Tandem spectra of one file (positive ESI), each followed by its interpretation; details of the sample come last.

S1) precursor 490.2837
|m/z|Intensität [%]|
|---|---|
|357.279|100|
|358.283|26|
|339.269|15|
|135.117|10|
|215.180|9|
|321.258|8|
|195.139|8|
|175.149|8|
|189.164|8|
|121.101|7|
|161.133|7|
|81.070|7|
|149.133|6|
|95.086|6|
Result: Ion formula C24H44NO7S+; adduct and structure open. Eluted at 4.3 min.

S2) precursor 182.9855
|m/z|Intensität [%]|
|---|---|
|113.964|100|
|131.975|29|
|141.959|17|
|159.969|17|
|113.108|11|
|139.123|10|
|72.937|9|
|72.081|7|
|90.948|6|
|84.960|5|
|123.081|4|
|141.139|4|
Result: Reads as inorganic or metal-containing ion. (p = 0.80). Eluted at 4.3 min.

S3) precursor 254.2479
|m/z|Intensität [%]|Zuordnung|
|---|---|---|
|254.248|100|C16H32NO+ precursor|
|87.044|24||
|89.060|17||
|95.086|14|C7H11+|
|69.070|14|C5H9+|
|83.086|12|C6H11+|
|224.238|11|C15H30N+|
|121.102|11|C9H13+|
|67.055|10|C5H7+|
|236.238|10|C16H30N+|
|137.097|10|C9H13O+|
|133.086|9||
|97.101|9|C7H13+|
|56.050|9|C3H6N+|
Result: Ion formula C16H32NO+; adduct and structure open. (p = 0.99). Eluted at 4.4 min.

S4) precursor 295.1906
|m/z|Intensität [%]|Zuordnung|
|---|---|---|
|137.060|100|C8H9O2+|
|90.977|39||
|277.180|29|C17H25O3+|
|111.044|18|C6H7O2+|
|295.191|17|C17H27O4+ precursor|
|158.964|15||
|81.070|14|C6H9+|
|231.174|11|C16H23O+|
|121.101|9|C9H13+|
|135.117|9|C10H15+|
|107.086|8|C8H11+|
|67.055|8|C5H7+|
|278.184|8||
|278.248|7||
Result: Ion C17H27O4+, likely [M+H]+ of C17H26O4; structure open. (p = 0.81). Eluted at 4.4 min.

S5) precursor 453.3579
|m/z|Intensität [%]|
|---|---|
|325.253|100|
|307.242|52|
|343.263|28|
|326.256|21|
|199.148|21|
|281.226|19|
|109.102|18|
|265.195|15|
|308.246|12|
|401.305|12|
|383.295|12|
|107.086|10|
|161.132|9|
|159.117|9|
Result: Ion formula C27H49O5+; adduct and structure open. Some main peaks are unassigned, so the spectrum may be mixed. Eluted at 4.4 min.

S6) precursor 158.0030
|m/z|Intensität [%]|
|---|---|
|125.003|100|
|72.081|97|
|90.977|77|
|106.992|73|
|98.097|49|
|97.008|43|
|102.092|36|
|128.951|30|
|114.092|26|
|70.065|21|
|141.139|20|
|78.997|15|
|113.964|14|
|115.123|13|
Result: No annotation. Eluted at 4.4 min.

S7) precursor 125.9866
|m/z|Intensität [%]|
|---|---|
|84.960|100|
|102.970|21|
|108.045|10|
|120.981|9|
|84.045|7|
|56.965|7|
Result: Probably not a sample metabolite as such: calcium adduct ion, CaC3H4NO2+. (p = 0.65). Eluted at 4.4 min.

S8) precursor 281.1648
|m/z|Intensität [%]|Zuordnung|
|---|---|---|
|281.165|100|C18H21N2O+ precursor|
|225.103|84|C14H13N2O+|
|239.118|45|C15H15N2O+|
|238.110|27|C15H14N2O+•|
|146.060|21|C9H8NO+|
|226.106|15||
|82.945|13||
|188.107|13|C12H14NO+|
|240.122|11||
|147.068|10|C9H9NO+•|
|224.095|10|C14H12N2O+•|
|69.070|8|C5H9+|
|97.101|8|C7H13+|
|95.086|8|C7H11+|
Result: Tentative composition C18H21N2O+. (p = 0.73). Eluted at 4.4 min.

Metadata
Sample origin: Homo sapiens
Acquired on: Q Exactive
Preparation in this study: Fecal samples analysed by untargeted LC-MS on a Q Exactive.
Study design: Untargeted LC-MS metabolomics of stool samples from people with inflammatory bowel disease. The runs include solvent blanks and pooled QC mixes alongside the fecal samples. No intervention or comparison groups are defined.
Material: feces
Clinical group: inflammatory bowel disease
Dataset: IBD Stool Samples Metabolomics
